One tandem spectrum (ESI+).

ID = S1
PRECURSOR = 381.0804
143.0180=6
157.0358=6 C4H5N4O3+
162.0308=6 C6H9ClNO2+
203.0523=24 C12H11OS+ (C4H7ClN4O2 lost)
221.0504=18 C8H14ClN2OS+ (C8H4N2O2 lost)
239.0629=27 C14H11N2S+ (C2H7ClN2O3 lost)
249.0455=100 C9H14ClN2O2S+ (C7H4N2O lost)
250.0464=17
251.0443=14
263.0619=11
267.0589=7 C15H11N2OS+ (CH7ClN2O2 lost)
275.0610=20
276.0583=7 C16H10N3S+ (H8ClNO3 lost)
381.0800=21 precursor
Assignment: Ion formula probably C16H18ClN4O3S+. (p = 0.63). Retention time: 13 s.
Possible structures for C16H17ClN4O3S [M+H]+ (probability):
Cc1csc(NC(=O)c2cnc(N3CCC(C(=O)O)CC3)c(Cl)c2)n1 0.15
O=C1Nc2cc(Cl)ccc2C(=O)N2CCN(C(=O)C3CSCN3)CC12 0.05
something else 0.80

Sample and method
Sample origin: Camellia sinensis
Mass spectrometer: maXis
Study design: Untargeted LC-MS/MS metabolomics of commercial tea products (green, black, white, oolong, pu'er, matcha), comparing tea brewed in hot water for different times with ethanol-extracted dry tea leaves. Designed as a food metabolomics class project.
Brand: Lipton
Strain: Matcha tea
Material: brewed tea beverage
Extract: ethanol-water (9:1)
Time: 4 minutes brewing
Method: C18 RP-UHPLC, maXis Impact HD, ESI positive
Data set: Sytem wide MS class 2018 Food group 5 tea
Repository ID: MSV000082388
